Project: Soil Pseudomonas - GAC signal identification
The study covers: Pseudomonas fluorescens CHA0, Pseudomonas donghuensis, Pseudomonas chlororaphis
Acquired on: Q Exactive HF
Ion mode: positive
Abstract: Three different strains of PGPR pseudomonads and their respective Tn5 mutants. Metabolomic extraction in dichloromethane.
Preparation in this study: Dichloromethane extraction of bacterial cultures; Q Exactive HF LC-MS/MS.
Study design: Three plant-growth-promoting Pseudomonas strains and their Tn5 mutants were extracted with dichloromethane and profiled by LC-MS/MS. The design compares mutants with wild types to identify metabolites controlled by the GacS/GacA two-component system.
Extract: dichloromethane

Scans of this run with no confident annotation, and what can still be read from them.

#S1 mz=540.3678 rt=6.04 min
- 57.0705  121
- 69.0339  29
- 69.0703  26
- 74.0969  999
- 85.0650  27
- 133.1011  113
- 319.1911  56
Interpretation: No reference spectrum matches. Candidate ion formulas, none certain: C33H50NO5+ 0.88. If C33H50NO5+: assigned ions: 319.1911 C19H27O4+, 133.1011 C10H13+, 74.0969 C4H12N+, 57.0705 C4H9+.

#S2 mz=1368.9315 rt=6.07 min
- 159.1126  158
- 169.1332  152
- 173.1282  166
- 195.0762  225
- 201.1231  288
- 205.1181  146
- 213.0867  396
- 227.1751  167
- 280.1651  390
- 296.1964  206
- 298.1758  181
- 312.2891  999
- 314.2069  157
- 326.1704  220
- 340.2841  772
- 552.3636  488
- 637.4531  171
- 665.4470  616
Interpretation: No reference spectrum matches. No formula scored well. Low-mass fragments fit 173.1282 C8H17N2O2+, 169.1332 C9H17N2O+, 159.1126 C7H15N2O2+.

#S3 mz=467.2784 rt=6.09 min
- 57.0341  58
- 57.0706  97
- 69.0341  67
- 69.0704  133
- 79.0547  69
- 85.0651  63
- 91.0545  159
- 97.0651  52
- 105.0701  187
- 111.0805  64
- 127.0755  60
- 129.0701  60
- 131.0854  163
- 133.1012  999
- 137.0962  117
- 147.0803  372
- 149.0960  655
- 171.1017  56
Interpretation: Ion formula C29H39O5+; adduct and structure open.
Possible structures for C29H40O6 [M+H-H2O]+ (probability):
CCCc1ccc(C2OC(C(O)CO)C3OC(c4ccc(CCC)cc4)OC(CCC)C3O2)cc1, p=0.30
none of these, p=0.70
Assigned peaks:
m/z 57.0341 C3H5O+
m/z 57.0706 C4H9+
m/z 69.0341 C4H5O+
m/z 69.0704 C5H9+
m/z 79.0547 C6H7+
m/z 85.0651 C5H9O+
m/z 91.0545 C7H7+
m/z 97.0651 C6H9O+
m/z 105.0701 C8H9+
m/z 111.0805 C7H11O+
m/z 127.0755 C7H11O2+
m/z 129.0701 C10H9+
m/z 131.0854 C10H11+
m/z 133.1012 C10H13+
m/z 137.0962 C9H13O+
m/z 147.0803 C10H11O+
m/z 149.0960 C10H13O+
m/z 171.1017 C9H15O3+

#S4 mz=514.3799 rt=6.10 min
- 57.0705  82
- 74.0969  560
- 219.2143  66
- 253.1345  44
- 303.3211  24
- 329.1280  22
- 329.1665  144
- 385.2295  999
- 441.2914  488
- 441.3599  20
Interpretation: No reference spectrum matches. Candidate ion formulas, none certain: C32H53NO2P+ 0.11. Low-mass fragments fit 74.0969 C4H12N+.

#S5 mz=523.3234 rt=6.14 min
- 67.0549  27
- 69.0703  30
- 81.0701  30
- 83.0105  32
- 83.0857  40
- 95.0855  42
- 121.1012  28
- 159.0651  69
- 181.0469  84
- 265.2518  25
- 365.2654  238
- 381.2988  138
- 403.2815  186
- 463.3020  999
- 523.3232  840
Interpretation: Likely formula C27H48O8 ([M+Na]+, ion C27H48NaO8+).
Possible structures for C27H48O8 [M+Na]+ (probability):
2,3-diacetyloxypropyl 12-acetyloxyoctadecanoate, CCCCCCC(CCCCCCCCCCC(=O)OCC(COC(C)=O)OC(C)=O)OC(C)=O, p=0.30
1,3-diacetyloxypropan-2-yl 12-acetyloxyoctadecanoate, CCCCCCC(CCCCCCCCCCC(=O)OC(COC(C)=O)COC(C)=O)OC(C)=O, p=0.13
CCCCCCCC(CCCCCCCCCC(=O)OCC(COC(C)=O)OC(C)=O)OC(C)=O, p=0.10
2,3-diacetyloxypropyl 10-acetyloxyoctadecanoate, CCCCCCCCC(CCCCCCCCC(=O)OCC(COC(C)=O)OC(C)=O)OC(C)=O, p=0.05
2,3-diacetyloxypropyl 3-acetyloxyoctadecanoate, CCCCCCCCCCCCCCCC(CC(=O)OCC(COC(C)=O)OC(C)=O)OC(C)=O, p=0.04
none of these, p=0.38
Assigned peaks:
m/z 95.0855 C7H11+
m/z 159.0651 C7H11O4+
m/z 181.0469 C7H10NaO4+
m/z 365.2654 C20H38NaO4+
m/z 381.2988 C21H42NaO4+
m/z 403.2815 C23H40NaO4+
m/z 463.3020 C25H44NaO6+ (C2H4O2 lost)
m/z 523.3232 C27H48NaO8+ precursor

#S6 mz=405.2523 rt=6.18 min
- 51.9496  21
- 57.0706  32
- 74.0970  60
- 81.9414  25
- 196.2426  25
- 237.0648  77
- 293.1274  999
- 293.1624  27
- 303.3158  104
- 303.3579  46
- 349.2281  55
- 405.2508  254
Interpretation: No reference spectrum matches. Candidate ion formulas, none certain: C18H37N4O4S+ 0.11.

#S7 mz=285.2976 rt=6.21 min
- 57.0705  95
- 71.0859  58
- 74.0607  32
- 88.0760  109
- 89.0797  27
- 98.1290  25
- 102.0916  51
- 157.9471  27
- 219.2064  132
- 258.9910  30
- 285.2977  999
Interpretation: Likely formula C18H37NO ([M+H]+, ion C18H38NO+). What was isolated is the M+1 isotope of that ion.

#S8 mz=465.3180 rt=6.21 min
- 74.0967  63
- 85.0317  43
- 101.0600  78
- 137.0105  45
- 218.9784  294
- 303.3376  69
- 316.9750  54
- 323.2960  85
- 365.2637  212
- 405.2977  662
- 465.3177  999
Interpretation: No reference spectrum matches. No formula scored well. Mass differences fit C2H4O2 to 405.2977. Low-mass fragments fit 101.0600 C5H9O2+, 74.0967 C4H12N+.

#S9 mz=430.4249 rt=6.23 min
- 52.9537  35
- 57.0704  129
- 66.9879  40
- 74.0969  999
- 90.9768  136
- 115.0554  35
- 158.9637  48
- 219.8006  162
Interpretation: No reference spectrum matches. Candidate ion formulas, none certain: C26H56NO3+ 0.71. Top candidate: [M+H]+ of C26H55NO3. If C26H56NO3+: assigned ions: 74.0969 C4H12N+, 57.0704 C4H9+.

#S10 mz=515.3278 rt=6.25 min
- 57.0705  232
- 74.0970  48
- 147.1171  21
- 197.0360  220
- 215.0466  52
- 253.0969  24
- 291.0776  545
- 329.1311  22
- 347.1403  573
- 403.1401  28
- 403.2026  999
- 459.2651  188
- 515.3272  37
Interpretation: Likely formula C31H47O4P ([M+H]+, ion C31H48O4P+).
Assigned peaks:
m/z 57.0705 C4H9+
m/z 197.0360 C9H10O3P+
m/z 215.0466 C9H12O4P+
m/z 291.0776 C15H16O4P+
m/z 347.1403 C19H24O4P+
m/z 403.2026 C23H32O4P+
m/z 459.2651 C27H40O4P+ (C4H8 lost)
m/z 515.3272 C31H48O4P+ precursor

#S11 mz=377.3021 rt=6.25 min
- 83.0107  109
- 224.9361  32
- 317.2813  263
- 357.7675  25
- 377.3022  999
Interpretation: Tentative composition C22H42NaO3+.
Assigned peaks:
m/z 83.0107 C2H4NaO2+
m/z 317.2813 C20H38NaO+ (C2H4O2 lost)
m/z 377.3022 C22H42NaO3+ precursor

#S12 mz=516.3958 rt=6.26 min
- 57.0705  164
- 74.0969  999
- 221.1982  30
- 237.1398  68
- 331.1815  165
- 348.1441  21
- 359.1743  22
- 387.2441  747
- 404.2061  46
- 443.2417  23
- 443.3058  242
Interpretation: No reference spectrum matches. Candidate ion formulas, none certain: C32H55NO2P+ 0.19. Low-mass fragments fit 74.0969 C4H12N+.

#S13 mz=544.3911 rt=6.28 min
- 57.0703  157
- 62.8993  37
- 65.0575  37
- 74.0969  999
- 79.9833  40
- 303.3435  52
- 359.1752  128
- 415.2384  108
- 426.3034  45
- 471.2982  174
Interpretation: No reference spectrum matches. No formula scored well. Low-mass fragments fit 74.0969 C4H12N+, 57.0703 C4H9+.

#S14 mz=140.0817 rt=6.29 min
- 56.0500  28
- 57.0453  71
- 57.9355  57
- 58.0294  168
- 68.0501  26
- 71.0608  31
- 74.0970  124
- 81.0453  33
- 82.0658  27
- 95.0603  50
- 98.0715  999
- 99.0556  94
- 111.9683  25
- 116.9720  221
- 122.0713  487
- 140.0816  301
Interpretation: Likely formula C6H9N3O ([M+H]+, ion C6H10N3O+).
Assigned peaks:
m/z 57.0453 C2H5N2+ (C4H5NO lost)
m/z 58.0294 C2H4NO+ (C4H6N2 lost)
m/z 95.0603 C5H7N2+ (CH3NO lost)
m/z 98.0715 C4H8N3+ (C2H2O lost)
m/z 99.0556 C4H7N2O+ (C2H3N lost)
m/z 122.0713 C6H8N3+ (H2O lost)
m/z 140.0816 C6H10N3O+ precursor

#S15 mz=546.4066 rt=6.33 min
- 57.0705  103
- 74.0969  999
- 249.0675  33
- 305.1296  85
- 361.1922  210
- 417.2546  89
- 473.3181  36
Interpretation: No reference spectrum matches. Candidate ion formulas, none certain: C33H57NO3P+ 0.18. Low-mass fragments fit 74.0969 C4H12N+.

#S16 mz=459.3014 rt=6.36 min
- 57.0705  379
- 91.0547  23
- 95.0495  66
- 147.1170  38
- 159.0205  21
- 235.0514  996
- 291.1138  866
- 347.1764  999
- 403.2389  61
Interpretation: Likely formula C28H43O3P ([M+H]+, ion C28H44O3P+).
Possible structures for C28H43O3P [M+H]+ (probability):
bis(2,4-ditert-butylphenyl) hydrogen phosphite, CC(C)(C)c1ccc(OP(O)Oc2ccc(C(C)(C)C)cc2C(C)(C)C)c(C(C)(C)C)c1, p=0.49
bis(3,5-ditert-butylphenyl) hydrogen phosphite, CC(C)(C)c1cc(OP(O)Oc2cc(C(C)(C)C)cc(C(C)(C)C)c2)cc(C(C)(C)C)c1, p=0.03
bis(3,4-ditert-butylphenyl) hydrogen phosphite, CC(C)(C)c1ccc(OP(O)Oc2ccc(C(C)(C)C)c(C(C)(C)C)c2)cc1C(C)(C)C, p=0.03
none of these, p=0.45
Assigned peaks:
m/z 57.0705 C4H9+
m/z 235.0514 C12H12O3P+
m/z 291.1138 C16H20O3P+
m/z 347.1764 C20H28O3P+
m/z 403.2389 C24H36O3P+ (C4H8 lost)

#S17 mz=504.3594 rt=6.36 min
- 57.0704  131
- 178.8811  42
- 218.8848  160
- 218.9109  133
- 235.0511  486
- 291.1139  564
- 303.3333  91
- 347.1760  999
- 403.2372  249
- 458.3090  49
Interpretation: Tentative composition C30H51NO3P+. Another ion of the same compound would help confirm this.

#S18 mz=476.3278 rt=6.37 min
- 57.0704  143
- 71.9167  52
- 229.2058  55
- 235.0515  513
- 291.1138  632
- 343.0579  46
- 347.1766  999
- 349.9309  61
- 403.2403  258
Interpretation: Tentative composition C28H47NO3P+.
Possible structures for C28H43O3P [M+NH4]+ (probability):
bis(2,4-ditert-butylphenyl) hydrogen phosphite, CC(C)(C)c1ccc(OP(O)Oc2ccc(C(C)(C)C)cc2C(C)(C)C)c(C(C)(C)C)c1, p=0.44
none of these, p=0.56
Assigned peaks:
m/z 57.0704 C4H9+
m/z 235.0515 C12H12O3P+
m/z 291.1138 C16H20O3P+
m/z 347.1766 C20H28O3P+
m/z 403.2403 C24H36O3P+ (C4H11N lost)

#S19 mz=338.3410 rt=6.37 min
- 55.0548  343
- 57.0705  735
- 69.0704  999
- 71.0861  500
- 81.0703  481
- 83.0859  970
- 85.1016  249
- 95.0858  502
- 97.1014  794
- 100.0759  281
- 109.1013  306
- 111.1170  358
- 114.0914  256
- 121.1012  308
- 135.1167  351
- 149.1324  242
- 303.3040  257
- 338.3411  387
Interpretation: Likely formula C22H43NO ([M+H]+, ion C22H44NO+).
Assigned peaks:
m/z 55.0548 C4H7+
m/z 57.0705 C4H9+
m/z 69.0704 C5H9+
m/z 71.0861 C5H11+
m/z 81.0703 C6H9+
m/z 83.0859 C6H11+
m/z 85.1016 C6H13+
m/z 95.0858 C7H11+
m/z 97.1014 C7H13+
m/z 100.0759 C5H10NO+
m/z 109.1013 C8H13+
m/z 111.1170 C8H15+
m/z 114.0914 C6H12NO+
m/z 121.1012 C9H13+
m/z 135.1167 C10H15+
m/z 149.1324 C11H17+
m/z 303.3040 C22H39+ (H2O + NH3 lost)
m/z 338.3411 C22H44NO+ precursor

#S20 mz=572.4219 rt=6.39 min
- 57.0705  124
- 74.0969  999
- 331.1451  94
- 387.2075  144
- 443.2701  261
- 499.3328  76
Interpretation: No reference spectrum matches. Candidate ion formulas, none certain: C35H59NO3P+ 0.18. Low-mass fragments fit 74.0969 C4H12N+.

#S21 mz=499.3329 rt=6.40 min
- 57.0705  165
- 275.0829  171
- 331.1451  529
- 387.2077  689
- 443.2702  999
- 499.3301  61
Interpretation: Tentative composition C31H48O3P+.
Assigned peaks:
m/z 57.0705 C4H9+
m/z 275.0829 C15H16O3P+
m/z 331.1451 C19H24O3P+
m/z 387.2077 C23H32O3P+
m/z 443.2702 C27H40O3P+ (C4H8 lost)
m/z 499.3301 C31H48O3P+ precursor

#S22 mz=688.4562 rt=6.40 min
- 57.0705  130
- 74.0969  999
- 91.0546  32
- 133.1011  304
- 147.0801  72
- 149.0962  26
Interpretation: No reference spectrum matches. Candidate ion formulas, none certain: C43H62NO6+ 0.53; C35H66N3O8S+ 0.13. If C43H62NO6+: peaks explained: 147.0801 C10H11O+, 133.1011 C10H13+, 74.0969 C4H12N+, 57.0705 C4H9+.

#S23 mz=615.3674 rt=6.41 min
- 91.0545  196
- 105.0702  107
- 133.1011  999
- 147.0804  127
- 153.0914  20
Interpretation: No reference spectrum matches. Candidate ion formulas, none certain: C39H51O6+ 0.83. Top candidate: [M+H]+ of C39H50O6. If C39H51O6+: fragment formulas: 147.0804 C10H11O+, 133.1011 C10H13+, 105.0702 C8H9+, 91.0545 C7H7+.

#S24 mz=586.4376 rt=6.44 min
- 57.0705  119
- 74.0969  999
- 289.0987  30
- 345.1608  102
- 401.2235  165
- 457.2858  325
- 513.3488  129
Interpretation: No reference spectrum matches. Candidate ion formulas, none certain: C36H61NO3P+ 0.17. Low-mass fragments fit 74.0969 C4H12N+.

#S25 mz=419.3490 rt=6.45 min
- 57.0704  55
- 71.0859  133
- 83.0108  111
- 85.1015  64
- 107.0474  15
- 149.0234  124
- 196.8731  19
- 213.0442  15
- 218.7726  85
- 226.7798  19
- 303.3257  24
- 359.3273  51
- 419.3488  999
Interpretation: Tentative composition C25H48NaO3+.
Assigned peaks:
m/z 57.0704 C4H9+
m/z 71.0859 C5H11+
m/z 83.0108 C2H4NaO2+
m/z 85.1015 C6H13+
m/z 107.0474 C5H8NaO+
m/z 419.3488 C25H48NaO3+ precursor
